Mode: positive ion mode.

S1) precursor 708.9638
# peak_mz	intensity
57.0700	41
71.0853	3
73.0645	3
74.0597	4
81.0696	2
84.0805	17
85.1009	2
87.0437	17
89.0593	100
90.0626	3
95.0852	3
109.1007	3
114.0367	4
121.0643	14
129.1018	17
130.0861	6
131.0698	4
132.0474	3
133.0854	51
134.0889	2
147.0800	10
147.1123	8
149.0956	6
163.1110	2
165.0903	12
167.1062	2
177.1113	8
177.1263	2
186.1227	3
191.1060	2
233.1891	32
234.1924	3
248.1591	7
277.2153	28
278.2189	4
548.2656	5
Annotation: Small ions: 149.0956 C10H13O+, 147.1123 C6H15N2O2+, 133.0854 C6H13O3+, 130.0861 C6H12NO2+, 129.1018 C6H13N2O+, 121.0643 C8H9O+, 89.0593 C4H9O2+, 87.0437 C4H7O2+, 84.0805 C5H10N+, 57.0700 C4H9+. No formula scored well. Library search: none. tR 10.7 min.

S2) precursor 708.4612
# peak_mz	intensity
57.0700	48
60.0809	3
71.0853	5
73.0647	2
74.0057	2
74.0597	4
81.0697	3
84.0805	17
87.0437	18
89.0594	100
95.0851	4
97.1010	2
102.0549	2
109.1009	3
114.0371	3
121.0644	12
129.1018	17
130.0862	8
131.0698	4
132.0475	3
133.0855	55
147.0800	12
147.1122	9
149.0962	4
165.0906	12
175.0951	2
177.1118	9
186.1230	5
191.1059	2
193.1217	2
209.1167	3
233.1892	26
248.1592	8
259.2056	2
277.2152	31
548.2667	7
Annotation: Small ions: 165.0906 C10H13O2+, 147.1122 C6H15N2O2+, 133.0855 C6H13O3+, 130.0862 C6H12NO2+, 129.1018 C6H13N2O+, 121.0644 C8H9O+, 89.0594 C4H9O2+, 87.0437 C4H7O2+, 84.0805 C5H10N+, 71.0853 C5H11+, 57.0700 C4H9+. No formula scored well. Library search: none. tR 10.7 min.

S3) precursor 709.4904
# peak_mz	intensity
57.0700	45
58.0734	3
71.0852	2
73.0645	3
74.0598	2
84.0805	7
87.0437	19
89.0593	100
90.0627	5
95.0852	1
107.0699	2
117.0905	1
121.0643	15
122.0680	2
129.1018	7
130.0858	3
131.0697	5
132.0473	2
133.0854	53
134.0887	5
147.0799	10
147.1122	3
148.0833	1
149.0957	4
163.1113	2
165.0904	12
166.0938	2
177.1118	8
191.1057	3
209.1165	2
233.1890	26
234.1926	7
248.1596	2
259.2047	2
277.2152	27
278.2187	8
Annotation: [M+NH4]+ of C36H66O12; best candidate, uncertain: Octoxynol-11, CC(C)(C)CC(C)(C)c1ccc(OCCOCCOCCOCCOCCOCCOCCOCCOCCOCCOCCO)cc1. What was isolated is the M+1 isotope of that ion. Estimated probability 0.70. tR 10.7 min.

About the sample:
Organism: Staphylococcus aureus
MS platform: Q Exactive Plus
Run details: extract: trypsin digest in MeOH/H2O 1:1; strain: SA113; material: purified lipoprotein Lpl1 tryptic digest
Title: Staphylococcus aureus lipopeptides
Keywords: Staphylococcus aureus, lipopeptides, septic arthritis
